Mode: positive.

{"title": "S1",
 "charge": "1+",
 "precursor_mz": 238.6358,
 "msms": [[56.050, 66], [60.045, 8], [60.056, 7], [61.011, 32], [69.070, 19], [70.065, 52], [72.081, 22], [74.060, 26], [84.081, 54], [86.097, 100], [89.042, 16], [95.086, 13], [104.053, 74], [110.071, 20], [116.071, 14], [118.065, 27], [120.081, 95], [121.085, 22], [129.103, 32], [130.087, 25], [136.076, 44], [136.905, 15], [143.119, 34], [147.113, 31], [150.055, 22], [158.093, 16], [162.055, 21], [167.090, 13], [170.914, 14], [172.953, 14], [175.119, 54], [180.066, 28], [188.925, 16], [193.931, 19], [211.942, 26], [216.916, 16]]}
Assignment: Not annotated. RT 77 s.

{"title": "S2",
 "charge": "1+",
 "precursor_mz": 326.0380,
 "msms": [[70.065, 11, "C4H8N+"], [72.081, 7], [84.045, 3], [84.081, 5], [86.097, 13], [110.072, 6, "C5H8N3+"], [116.071, 2], [120.081, 7, "C8H10N+"], [129.103, 5], [130.087, 2], [136.076, 4, "C8H10NO+"], [147.113, 2], [148.040, 2], [156.077, 2], [190.008, 2], [213.124, 2], [232.029, 16, "C9H6N5OS+ (C2H6O2S lost)"], [233.037, 50, "C9H7N5OS+•"], [234.044, 6], [246.045, 23, "C10H8N5OS+ (CH4O2S lost)"], [247.049, 3], [260.024, 23, "C10H6N5O2S+ (CH6OS lost)"], [261.032, 46, "C10H7N5O2S+•"], [262.036, 6], [264.001, 3, "C9H6N5OS2+ (C2H6O2 lost)"], [265.009, 4], [279.024, 10, "C10H9N5OS2+•"], [279.996, 12, "C9H6N5O2S2+ (C2H6O lost)"], [280.033, 6, "C10H10N5OS2+ (CH2O2 lost)"], [282.087, 2], [295.019, 13, "C10H9N5O2S2+•"], [296.024, 2], [308.027, 72, "C11H10N5O2S2+ (H2O lost)"], [309.030, 12], [310.023, 4], [326.038, 100, "precursor"]]}
Assignment: [M+H]+ of C11H11N5O3S2, probably Urothion, CSc1c(C(O)CO)sc2nc3nc(N)[nH]c(=O)c3nc12. Likely class: Pteridines and derivatives. RT 92 s.
Ranked candidates for C11H11N5O3S2 [M+H]+: 0.77 Urothion, CSc1c(C(O)CO)sc2nc3nc(N)[nH]c(=O)c3nc12 | 0.23 none of these

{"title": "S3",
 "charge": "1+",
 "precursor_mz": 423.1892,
 "msms": [[70.066, 25, "C4H8N+"], [72.081, 27, "C4H10N+"], [74.060, 8, "C3H8NO+"], [83.061, 27, "C4H7N2+"], [84.045, 49, "C4H6NO+"], [84.081, 39, "C5H10N+"], [86.097, 45, "C5H12N+"], [101.071, 14, "C4H9N2O+"], [102.055, 18, "C4H8NO2+"], [110.072, 22, "C5H8N3+"], [116.071, 8, "C5H10NO2+"], [120.081, 100, "C8H10N+"], [121.084, 6], [129.066, 13, "C5H9N2O2+"], [129.103, 43, "C6H13N2O+"], [130.051, 7, "C5H8NO3+"], [130.087, 6, "C6H12NO2+"], [136.076, 47, "C8H10NO+"], [166.087, 81, "C9H12NO2+"], [167.082, 10, "C8H11N2O2+"], [167.090, 7], [195.077, 16, "C9H11N2O3+"], [212.104, 43, "C9H14N3O3+"], [213.087, 13, "C9H13N2O4+"], [230.114, 9, "C9H16N3O4+"], [240.098, 20, "C10H14N3O4+"], [241.082, 8, "C10H13N2O5+"], [249.160, 10, "C14H21N2O2+"], [258.109, 12, "C10H16N3O5+"], [266.111, 10], [277.118, 10, "C14H17N2O4+"], [310.137, 14], [322.174, 8], [379.197, 7], [405.178, 17, "C19H25N4O6+ (H2O lost)"], [406.181, 6]]}
Assignment: C19H27N4O7+; most likely C19H26N4O7 as [M+H]+. No structure assigned. RT 96 s.
Ranked candidates for C19H26N4O7 [M+H]+: 0.27 Gln-Glu-Phe, NC(=O)CCC(N)C(=O)NC(CCC(=O)O)C(=O)NC(Cc1ccccc1)C(=O)O | 0.10 Glu-Gln-Phe, NC(=O)CCC(NC(=O)C(N)CCC(=O)O)C(=O)NC(Cc1ccccc1)C(=O)O | 0.63 none of these

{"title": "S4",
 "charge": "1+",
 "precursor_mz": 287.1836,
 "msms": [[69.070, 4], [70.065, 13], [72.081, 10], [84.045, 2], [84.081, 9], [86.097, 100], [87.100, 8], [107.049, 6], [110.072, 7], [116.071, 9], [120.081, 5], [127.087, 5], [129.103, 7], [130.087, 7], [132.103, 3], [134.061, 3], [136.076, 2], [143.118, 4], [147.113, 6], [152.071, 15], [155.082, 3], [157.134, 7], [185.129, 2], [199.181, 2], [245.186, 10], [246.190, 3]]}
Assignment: Low-mass fragments fit 157.134 C8H17N2O+, 129.103 C6H13N2O+, 110.072 C5H8N3+, 86.097 C5H12N+, 84.081 C5H10N+, 72.081 C4H10N+, 70.065 C4H8N+. Possible markers: 86.097 (leucine or isoleucine immonium). RT 98 s.

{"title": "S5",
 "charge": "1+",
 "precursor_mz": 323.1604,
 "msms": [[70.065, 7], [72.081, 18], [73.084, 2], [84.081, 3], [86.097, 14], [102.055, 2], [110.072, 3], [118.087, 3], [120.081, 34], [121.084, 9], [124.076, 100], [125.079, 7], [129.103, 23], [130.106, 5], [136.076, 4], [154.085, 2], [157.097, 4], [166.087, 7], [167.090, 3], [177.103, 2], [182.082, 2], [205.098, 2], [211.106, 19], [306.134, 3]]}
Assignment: Mass differences fit C8H13NO5 to 120.081. Candidate ion formulas, none certain: C16H23N2O5+ (75% of fragment height). The first would be C16H22N2O5 as [M+H]+. Assuming C16H23N2O5+: fragment formulas: 166.087 C9H12NO2+, 157.097 C7H13N2O2+, 136.076 C8H10NO+, 129.103 C6H13N2O+, 124.076 C7H10NO+, 120.081 C8H10N+, 86.097 C5H12N+, 72.081 C4H10N+, 70.065 C4H8N+. RT 127 s.

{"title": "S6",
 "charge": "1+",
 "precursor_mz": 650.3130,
 "msms": [[70.066, 63, "C4H8N+"], [72.081, 42, "C4H10N+"], [84.045, 17, "C4H6NO+"], [84.081, 12, "C5H10N+"], [86.097, 70, "C5H12N+"], [101.071, 15, "C4H9N2O+"], [102.055, 10, "C4H8NO2+"], [104.053, 10], [110.072, 34, "C5H8N3+"], [120.081, 44, "C8H10N+"], [126.055, 17, "C6H8NO2+"], [129.103, 16, "C6H13N2O+"], [136.076, 47, "C8H10NO+"], [143.118, 14, "C7H15N2O+"], [147.113, 9, "C6H15N2O2+"], [159.092, 10, "C10H11N2+"], [171.113, 9, "C8H15N2O2+"], [171.150, 28, "C9H19N2O+"], [195.088, 18, "C8H11N4O2+"], [199.145, 26, "C10H19N2O2+"], [208.106, 12, "C8H15N3NaO2+"], [217.118, 15], [234.149, 9, "C14H20NO2+"], [263.139, 10, "C14H19N2O3+"], [291.120, 11], [309.131, 11], [324.117, 20], [334.176, 11], [391.159, 11], [408.186, 50], [409.188, 16], [422.214, 10], [520.204, 13], [537.230, 68], [538.232, 17], [650.312, 100, "precursor"]]}
Assignment: C27H45N7NaO10+; most likely C27H45N7O10 as [M+Na]+. No structure assigned. This ion alone may not settle the call. RT 127 s.

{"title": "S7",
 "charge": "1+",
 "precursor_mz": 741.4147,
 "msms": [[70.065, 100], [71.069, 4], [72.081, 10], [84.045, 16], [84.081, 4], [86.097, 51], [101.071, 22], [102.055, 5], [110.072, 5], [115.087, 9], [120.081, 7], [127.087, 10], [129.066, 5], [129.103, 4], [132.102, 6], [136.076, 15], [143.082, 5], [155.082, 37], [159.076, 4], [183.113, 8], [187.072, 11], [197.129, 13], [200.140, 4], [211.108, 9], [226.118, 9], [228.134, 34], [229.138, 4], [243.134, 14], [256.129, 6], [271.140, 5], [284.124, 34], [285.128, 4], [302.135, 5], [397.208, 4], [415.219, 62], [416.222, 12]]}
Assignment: Low-mass fragments fit 155.082 C7H11N2O2+, 143.082 C6H11N2O2+, 136.076 C8H10NO+, 132.102 C6H14NO2+, 127.087 C6H11N2O+, 120.081 C8H10N+, 115.087 C5H11N2O+, 110.072 C5H8N3+, 102.055 C4H8NO2+, 101.071 C4H9N2O+, 86.097 C5H12N+, 84.045 C4H6NO+, 72.081 C4H10N+, 70.065 C4H8N+. Possible markers: 136.076 (tyrosine immonium), 86.097 (leucine or isoleucine immonium), 84.045 (glutamate or glutamine fragment). RT 152 s.

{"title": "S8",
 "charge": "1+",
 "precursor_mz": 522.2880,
 "msms": [[81.070, 4, "C6H9+"], [85.065, 2], [86.097, 3], [93.070, 2], [95.086, 5, "C7H11+"], [104.107, 3], [105.070, 2], [107.086, 4, "C8H11+"], [109.102, 4, "C8H13+"], [119.086, 4], [121.102, 4, "C9H13+"], [125.096, 2], [126.022, 18, "C2H8NO3S+"], [130.051, 3], [133.102, 4, "C10H13+"], [135.117, 3], [145.102, 4, "C11H13+"], [147.117, 4, "C11H15+"], [148.004, 100, "C2H7NNaO3S+"], [149.008, 2], [150.000, 2], [157.101, 2], [159.117, 5, "C12H15+"], [161.133, 3], [184.074, 8, "C10H11NNaO+"], [185.133, 3], [199.149, 3], [201.165, 3], [218.154, 3], [339.268, 3], [361.250, 3], [464.283, 5], [486.265, 28], [487.269, 11], [504.276, 8, "C26H43NNaO5S+ (H2O lost)"], [505.279, 3]]}
Assignment: [M+Na]+ of C26H45NO6S; a weak lead is Taurochenodeoxycholic acid, CC(CCC(=O)NCCS(=O)(=O)O)C1CCC2C3C(O)CC4CC(O)CCC4(C)C3CCC12C or something close to it. Likely class: Steroids and steroid derivatives. RT 218 s.

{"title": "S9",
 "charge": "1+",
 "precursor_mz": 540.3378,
 "msms": [[81.070, 59, "C6H9+"], [95.086, 71, "C7H11+"], [97.101, 29, "C7H13+"], [105.070, 32, "C8H9+"], [107.086, 53, "C8H11+"], [109.102, 51, "C8H13+"], [119.086, 28, "C9H11+"], [121.102, 54, "C9H13+"], [123.117, 26, "C9H15+"], [126.022, 100, "C2H8NO3S+"], [133.102, 48, "C10H13+"], [135.117, 43, "C10H15+"], [145.102, 37, "C11H13+"], [147.117, 44, "C11H15+"], [149.133, 46, "C11H17+"], [159.117, 46, "C12H15+"], [161.133, 68, "C12H17+"], [163.148, 31, "C12H19+"], [165.091, 29, "C10H13O2+"], [173.133, 27, "C13H17+"], [175.149, 52, "C13H19+"], [187.149, 29, "C14H19+"], [189.164, 26, "C14H21+"], [201.165, 92, "C15H21+"], [211.148, 23, "C16H19+"], [213.164, 21, "C16H21+"], [215.180, 73, "C16H23+"], [255.211, 22, "C19H27+"], [351.305, 26, "C26H39+"], [357.279, 23, "C24H37O2+"], [379.300, 64, "C27H39O+"], [380.303, 25], [381.315, 30, "C27H41O+"], [504.315, 82, "C29H46NO4S+ (2 H2O lost)"], [505.317, 39], [506.332, 85]]}
Assignment: C29H50NO6S+; most likely C29H49NO6S as [M+H]+. No structure assigned. Likely class: Steroids and steroid derivatives. RT 272 s.

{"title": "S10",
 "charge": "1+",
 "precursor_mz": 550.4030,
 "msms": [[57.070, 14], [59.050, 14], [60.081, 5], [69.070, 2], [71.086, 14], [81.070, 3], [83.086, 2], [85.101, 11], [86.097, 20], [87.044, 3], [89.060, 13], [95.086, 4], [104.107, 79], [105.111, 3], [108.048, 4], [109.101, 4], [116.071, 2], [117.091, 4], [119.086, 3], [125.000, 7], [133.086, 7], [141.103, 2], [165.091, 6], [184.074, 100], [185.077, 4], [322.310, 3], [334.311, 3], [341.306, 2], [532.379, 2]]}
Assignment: Candidate ion formulas, none certain: C32H57NO4P+ (91% of fragment height). The first would be C32H56NO4P as [M+H]+. Assuming C32H57NO4P+: main product ions: 184.074 C5H15NO4P+, 125.000 C2H6O4P+, 104.107 C5H14NO+, 86.097 C5H12N+, 85.101 C6H13+, 71.086 C5H11+, 60.081 C3H10N+, 59.050 C3H7O+, 57.070 C4H9+. RT 333 s.

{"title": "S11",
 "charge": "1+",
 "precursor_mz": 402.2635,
 "msms": [[55.055, 13, "C4H7+"], [57.070, 13, "C4H9+"], [60.081, 11, "C3H10N+"], [67.055, 25, "C5H7+"], [69.070, 12, "C5H9+"], [79.054, 20, "C6H7+"], [80.050, 15, "C5H6N+"], [81.070, 31, "C6H9+"], [83.086, 12, "C6H11+"], [85.029, 100, "C4H5O2+"], [86.032, 20], [91.054, 18, "C7H7+"], [93.070, 23, "C7H9+"], [94.065, 12, "C6H8N+"], [95.086, 27, "C7H11+"], [101.060, 17, "C5H9O2+"], [105.070, 17, "C8H9+"], [107.086, 16, "C8H11+"], [109.053, 17, "C6H7NO+•"], [109.101, 29, "C8H13+"], [110.060, 39, "C6H8NO+"], [111.044, 28, "C6H7O2+"], [117.070, 12, "C9H9+"], [119.086, 15, "C9H11+"], [120.081, 24, "C8H10N+"], [121.102, 13, "C9H13+"], [127.112, 95, "C8H15O+"], [128.115, 11], [129.055, 41, "C6H9O3+"], [131.086, 13, "C10H11+"], [138.092, 14, "C8H12NO+"], [147.066, 35, "C6H11O4+"], [166.087, 15, "C9H12NO2+"], [171.138, 41, "C10H19O2+"], [384.330, 21], [402.264, 65, "precursor"]]}
Assignment: Best ion formula, uncertain: C24H36NO4+. RT 339 s.
Ranked candidates for C24H32O4 [M+NH4]+: 0.28 Resibufogenin, CC12CCC(O)CC1CCC1C2CCC2(C)C(c3ccc(=O)oc3)CC3OC312 | 0.72 none of these

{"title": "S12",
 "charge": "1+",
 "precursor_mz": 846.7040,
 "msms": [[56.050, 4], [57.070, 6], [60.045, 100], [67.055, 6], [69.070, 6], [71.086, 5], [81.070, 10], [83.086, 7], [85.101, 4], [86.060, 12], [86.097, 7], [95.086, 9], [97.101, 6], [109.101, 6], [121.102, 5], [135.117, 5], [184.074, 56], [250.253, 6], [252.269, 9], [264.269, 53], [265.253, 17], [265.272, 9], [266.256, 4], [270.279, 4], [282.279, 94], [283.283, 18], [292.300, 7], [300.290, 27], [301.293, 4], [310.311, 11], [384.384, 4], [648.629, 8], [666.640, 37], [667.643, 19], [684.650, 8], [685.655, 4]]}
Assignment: Mass differences fit C6H12O6 to 666.640. Low-mass fragments fit 109.101 C8H13+, 97.101 C7H13+, 95.086 C7H11+, 86.097 C5H12N+, 86.060 C4H8NO+, 83.086 C6H11+, 81.070 C6H9+, 71.086 C5H11+, 69.070 C5H9+, 67.055 C5H7+, 60.045 C2H6NO+, 57.070 C4H9+. RT 382 s.

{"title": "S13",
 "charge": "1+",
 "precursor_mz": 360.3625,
 "msms": [[58.066, 22, "C3H8N+"], [91.054, 53, "C7H7+"], [92.058, 4], [163.075, 4], [268.300, 21, "C18H38N+ (C7H8 lost)"], [269.304, 5], [360.363, 100, "precursor"]]}
Assignment: [M]+ of C25H46N; a weak lead is Cetalkonium, CCCCCCCCCCCCCCCC[N+](C)(C)Cc1ccccc1 or something close to it. Likely class: Benzene and substituted derivatives. RT 428 s.
Ranked candidates for C25H46N [M]+: 0.55 Cetalkonium, CCCCCCCCCCCCCCCC[N+](C)(C)Cc1ccccc1 | 0.45 none of these

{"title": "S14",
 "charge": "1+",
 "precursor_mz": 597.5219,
 "msms": [[57.070, 3], [60.045, 4, "C2H6NO+"], [69.070, 4], [70.065, 45, "C4H8N+"], [81.070, 4, "C6H9+"], [83.086, 5, "C6H11+"], [95.086, 4, "C7H11+"], [97.076, 2], [97.101, 3], [115.087, 100, "C5H11N2O+"], [116.071, 10, "C5H10NO2+"], [116.090, 5], [133.098, 3], [141.066, 3], [159.077, 2], [223.206, 4], [264.269, 2], [319.274, 4], [337.285, 14, "C20H37N2O2+"], [338.271, 4, "C20H36NO3+"], [338.289, 4], [351.301, 4, "C21H39N2O2+"], [355.296, 9, "C20H39N2O3+"], [356.299, 2], [369.311, 3], [597.521, 7, "precursor"]]}
Assignment: C35H69N2O5+; most likely C35H68N2O5 as [M+H]+. No structure assigned. Likely class: Carboxylic acids and derivatives. RT 436 s.
Ranked candidates for C35H68N2O5 [M+H]+: 0.10 CCCCCCCCCCCCC(CC(=O)NC(CCCN)C(=O)O)OC(=O)CCCCCCCCCCCC(C)C (in silico) | 0.05 CC(C)CCCCCCCCCCCC(=O)OC(CCCCCCCCCC(C)C)CC(=O)NC(CCCN)C(=O)O (in silico) | 0.03 CCCCCCCCCCCCCCC(=O)OC(CCCCCCC)CCCCCCC(=O)NC(CCCN)C(=O)O | 0.03 5-amino-2-(9-undecanoyloxynonadecanoylamino)pentanoic acid, CCCCCCCCCCC(=O)OC(CCCCCCCCCC)CCCCCCCC(=O)NC(CCCN)C(=O)O | 0.79 none of these

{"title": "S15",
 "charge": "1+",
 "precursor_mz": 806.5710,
 "msms": [[60.081, 3], [81.070, 3], [86.097, 31, "C5H12N+"], [95.086, 3], [125.000, 6], [146.982, 38, "C2H5NaO4P+"], [184.074, 100], [185.078, 3], [623.501, 3]]}
Assignment: Best ion formula, uncertain: C44H82NNaO8P+. Likely class: Glycerophospholipids. RT 443 s.

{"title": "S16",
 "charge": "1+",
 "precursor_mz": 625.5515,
 "msms": [[55.055, 3], [57.070, 4], [60.045, 10, "C2H6NO+"], [61.011, 3], [67.055, 4, "C5H7+"], [69.070, 5, "C5H9+"], [70.065, 42, "C4H8N+"], [71.086, 3], [81.070, 8, "C6H9+"], [83.086, 6, "C6H11+"], [95.086, 9, "C7H11+"], [97.101, 5, "C7H13+"], [109.101, 6, "C8H13+"], [115.087, 100, "C5H11N2O+"], [116.071, 10, "C5H10NO2+"], [116.090, 5], [121.102, 4], [123.117, 3], [141.067, 3], [251.237, 3], [264.269, 11, "C18H34N+"], [265.272, 6], [266.285, 6, "C18H36N+"], [282.280, 7, "C18H36NO+"], [283.283, 3], [284.296, 3], [314.288, 5], [347.306, 5], [365.316, 15, "C22H41N2O2+"], [366.301, 4], [366.320, 4], [383.327, 9, "C22H43N2O3+"], [384.331, 3], [606.619, 3], [607.545, 3], [625.551, 6, "precursor"]]}
Assignment: [M+H]+ of C37H72N2O5; a weak lead is CCCCCCCCCCCCCCCCCC(=O)OC(CCCCCC)CCCCCCC(=O)NC(CCCN)C(=O)O or something close to it. Likely class: Carboxylic acids and derivatives. This scan alone may not settle the call. RT 454 s.

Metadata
Organism: Mus musculus
Mass spectrometer: Q-Exactive
Material: feces
Genotype: Apoe knockout
Title: ApoEKO IHC mousegut
Repository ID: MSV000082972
